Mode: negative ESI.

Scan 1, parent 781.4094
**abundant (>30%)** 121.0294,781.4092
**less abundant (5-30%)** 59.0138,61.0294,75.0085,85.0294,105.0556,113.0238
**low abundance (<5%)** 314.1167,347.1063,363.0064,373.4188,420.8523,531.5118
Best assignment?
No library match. Formula: undetermined. By mass alone: 113.0238 C5H5O3-, 105.0556 C4H9O3-, 85.0294 C4H5O2-, 75.0085 C2H3O3-, 61.0294 C2H5O2-, 59.0138 C2H3O2-. Retention 9.9 min. Collision energy 30.

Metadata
Mass spectrometer: Thermo Scientific Q Exactive Plus
